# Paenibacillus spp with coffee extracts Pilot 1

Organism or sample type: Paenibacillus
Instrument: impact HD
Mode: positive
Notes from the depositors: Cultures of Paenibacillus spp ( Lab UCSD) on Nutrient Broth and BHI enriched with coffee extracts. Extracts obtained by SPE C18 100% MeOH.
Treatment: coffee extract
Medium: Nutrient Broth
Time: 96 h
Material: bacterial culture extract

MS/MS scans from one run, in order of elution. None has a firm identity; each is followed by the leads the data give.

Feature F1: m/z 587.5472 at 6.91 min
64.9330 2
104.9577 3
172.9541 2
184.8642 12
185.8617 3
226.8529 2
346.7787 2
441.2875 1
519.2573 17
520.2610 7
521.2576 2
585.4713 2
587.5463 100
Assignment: Likely inorganic or metal-containing ion. A better scan would help confirm this. (p = 0.78)

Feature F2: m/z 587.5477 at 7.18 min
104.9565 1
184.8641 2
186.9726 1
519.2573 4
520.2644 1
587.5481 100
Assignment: Likely inorganic or metal-containing ion. A better scan would help confirm this. (p = 0.78)

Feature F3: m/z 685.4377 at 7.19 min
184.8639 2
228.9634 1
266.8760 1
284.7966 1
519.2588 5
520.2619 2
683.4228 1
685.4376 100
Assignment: Tentative composition C42H63NaO4P+. Another ion of the same compound would help confirm this.

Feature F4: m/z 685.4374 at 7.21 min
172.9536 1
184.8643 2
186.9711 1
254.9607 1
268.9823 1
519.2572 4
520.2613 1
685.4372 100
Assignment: Tentative composition C42H63NaO4P+. Another ion of the same compound would help confirm this.

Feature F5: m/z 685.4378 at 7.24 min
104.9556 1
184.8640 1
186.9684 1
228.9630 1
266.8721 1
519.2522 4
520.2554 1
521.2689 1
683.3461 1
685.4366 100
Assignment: Tentative composition C42H63NaO4P+. Another ion of the same compound would help confirm this.

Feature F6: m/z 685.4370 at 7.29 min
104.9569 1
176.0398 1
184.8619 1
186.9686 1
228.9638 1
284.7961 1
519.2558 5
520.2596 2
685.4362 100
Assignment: Tentative composition C42H63NaO4P+. Another ion of the same compound would help confirm this.

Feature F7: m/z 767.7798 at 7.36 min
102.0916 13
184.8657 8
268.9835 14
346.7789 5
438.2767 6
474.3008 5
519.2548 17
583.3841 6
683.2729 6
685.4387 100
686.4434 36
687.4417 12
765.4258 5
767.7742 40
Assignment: Low-mass fragments fit 102.0916 C5H12NO+.

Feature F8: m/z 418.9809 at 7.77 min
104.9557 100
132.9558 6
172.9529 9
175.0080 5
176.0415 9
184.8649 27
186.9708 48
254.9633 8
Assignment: Likely inorganic or metal-containing ion. (p = 0.80)

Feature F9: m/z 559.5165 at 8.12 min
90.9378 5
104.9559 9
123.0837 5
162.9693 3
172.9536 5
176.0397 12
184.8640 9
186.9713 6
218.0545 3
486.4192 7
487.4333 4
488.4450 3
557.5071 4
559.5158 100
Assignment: Likely inorganic or metal-containing ion. A better scan would help confirm this. (p = 0.78)

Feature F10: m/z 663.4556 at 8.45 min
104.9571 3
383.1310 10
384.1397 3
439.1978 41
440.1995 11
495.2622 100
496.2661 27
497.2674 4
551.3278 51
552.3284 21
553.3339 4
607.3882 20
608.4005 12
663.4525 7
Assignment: Tentative composition C42H64O4P+. The call may need more than this one scan.

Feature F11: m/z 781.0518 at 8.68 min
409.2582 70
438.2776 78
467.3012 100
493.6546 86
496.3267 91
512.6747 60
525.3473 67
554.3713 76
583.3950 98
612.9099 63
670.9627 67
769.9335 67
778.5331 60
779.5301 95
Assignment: Tentative composition C34H21O22+. A better scan would help confirm this. Much of the strong signal is not assigned to this ion.

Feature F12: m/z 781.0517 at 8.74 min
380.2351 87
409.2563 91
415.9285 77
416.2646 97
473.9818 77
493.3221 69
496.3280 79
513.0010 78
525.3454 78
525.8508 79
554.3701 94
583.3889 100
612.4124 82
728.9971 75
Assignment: Tentative composition C34H21O22+. A better scan would help confirm this. Much of the strong signal is not assigned to this ion.

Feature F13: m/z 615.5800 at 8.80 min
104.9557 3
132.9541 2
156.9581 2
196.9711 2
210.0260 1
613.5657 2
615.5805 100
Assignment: Likely inorganic or metal-containing ion. (p = 0.65)

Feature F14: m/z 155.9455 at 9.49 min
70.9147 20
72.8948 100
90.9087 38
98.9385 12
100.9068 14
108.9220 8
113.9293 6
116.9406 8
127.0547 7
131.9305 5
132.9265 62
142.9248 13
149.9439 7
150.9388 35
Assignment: Likely inorganic or metal-containing ion. (p = 0.80)

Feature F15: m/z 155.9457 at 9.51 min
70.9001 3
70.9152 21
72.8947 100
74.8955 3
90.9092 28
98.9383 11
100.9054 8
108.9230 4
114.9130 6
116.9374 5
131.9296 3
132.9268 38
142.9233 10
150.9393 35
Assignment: Likely inorganic or metal-containing ion. (p = 0.80)

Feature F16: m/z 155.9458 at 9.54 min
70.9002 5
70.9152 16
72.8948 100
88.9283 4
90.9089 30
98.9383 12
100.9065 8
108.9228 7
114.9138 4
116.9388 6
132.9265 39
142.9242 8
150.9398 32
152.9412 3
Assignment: Likely inorganic or metal-containing ion. (p = 0.80)

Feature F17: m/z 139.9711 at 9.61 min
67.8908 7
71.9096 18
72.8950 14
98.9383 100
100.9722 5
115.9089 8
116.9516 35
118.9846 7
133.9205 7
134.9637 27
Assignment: Likely inorganic or metal-containing ion. (p = 0.80)

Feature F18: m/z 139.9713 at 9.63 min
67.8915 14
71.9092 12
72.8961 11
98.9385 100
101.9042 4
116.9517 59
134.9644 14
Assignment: Likely inorganic or metal-containing ion. (p = 0.80)

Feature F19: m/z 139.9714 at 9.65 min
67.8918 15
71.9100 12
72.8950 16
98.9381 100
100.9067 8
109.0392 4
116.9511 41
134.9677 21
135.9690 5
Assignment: Likely inorganic or metal-containing ion. (p = 0.80)

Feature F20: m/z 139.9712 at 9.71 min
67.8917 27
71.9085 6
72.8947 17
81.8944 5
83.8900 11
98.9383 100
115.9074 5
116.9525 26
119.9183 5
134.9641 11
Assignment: Likely inorganic or metal-containing ion. (p = 0.80)

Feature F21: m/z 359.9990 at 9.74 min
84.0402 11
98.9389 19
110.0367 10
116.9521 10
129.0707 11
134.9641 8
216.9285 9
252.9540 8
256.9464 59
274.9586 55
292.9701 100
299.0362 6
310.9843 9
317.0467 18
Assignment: Likely inorganic or metal-containing ion. (p = 0.80)

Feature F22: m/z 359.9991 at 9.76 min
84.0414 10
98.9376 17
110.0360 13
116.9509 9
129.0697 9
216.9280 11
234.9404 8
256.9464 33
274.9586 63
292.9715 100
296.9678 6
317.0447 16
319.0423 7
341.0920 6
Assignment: Likely inorganic or metal-containing ion. (p = 0.80)

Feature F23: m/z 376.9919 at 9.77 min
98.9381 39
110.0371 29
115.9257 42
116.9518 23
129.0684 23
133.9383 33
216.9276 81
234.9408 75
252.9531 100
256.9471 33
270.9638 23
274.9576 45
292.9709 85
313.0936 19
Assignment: Likely inorganic or metal-containing ion. (p = 0.80)

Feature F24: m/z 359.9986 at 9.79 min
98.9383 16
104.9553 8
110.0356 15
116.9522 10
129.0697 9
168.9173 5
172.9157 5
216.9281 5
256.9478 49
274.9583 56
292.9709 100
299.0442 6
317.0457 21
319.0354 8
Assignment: Likely inorganic or metal-containing ion. (p = 0.80)

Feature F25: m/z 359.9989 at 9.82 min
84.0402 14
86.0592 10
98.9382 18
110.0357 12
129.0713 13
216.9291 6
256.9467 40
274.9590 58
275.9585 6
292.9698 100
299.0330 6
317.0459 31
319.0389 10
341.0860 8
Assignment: Likely inorganic or metal-containing ion. (p = 0.80)

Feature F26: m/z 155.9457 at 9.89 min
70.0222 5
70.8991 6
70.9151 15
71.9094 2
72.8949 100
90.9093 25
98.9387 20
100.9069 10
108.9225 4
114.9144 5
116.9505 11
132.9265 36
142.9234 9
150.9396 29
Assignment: Likely inorganic or metal-containing ion. (p = 0.80)

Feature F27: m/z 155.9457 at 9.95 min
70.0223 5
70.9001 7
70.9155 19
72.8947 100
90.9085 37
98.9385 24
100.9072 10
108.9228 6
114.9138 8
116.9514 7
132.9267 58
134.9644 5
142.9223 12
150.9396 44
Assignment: Likely inorganic or metal-containing ion. (p = 0.80)

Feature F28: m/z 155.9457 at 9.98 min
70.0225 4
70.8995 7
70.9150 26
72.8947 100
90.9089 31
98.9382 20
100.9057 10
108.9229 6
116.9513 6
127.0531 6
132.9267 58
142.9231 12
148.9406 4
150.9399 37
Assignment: Likely inorganic or metal-containing ion. (p = 0.80)

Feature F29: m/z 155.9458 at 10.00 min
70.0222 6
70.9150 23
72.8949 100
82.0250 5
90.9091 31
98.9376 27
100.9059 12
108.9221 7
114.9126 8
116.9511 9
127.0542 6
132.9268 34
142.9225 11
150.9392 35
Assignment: Likely inorganic or metal-containing ion. (p = 0.80)

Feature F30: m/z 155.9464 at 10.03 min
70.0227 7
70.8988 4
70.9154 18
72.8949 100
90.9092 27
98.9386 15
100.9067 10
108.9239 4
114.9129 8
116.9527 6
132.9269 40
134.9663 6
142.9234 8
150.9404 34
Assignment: Likely inorganic or metal-containing ion. (p = 0.80)
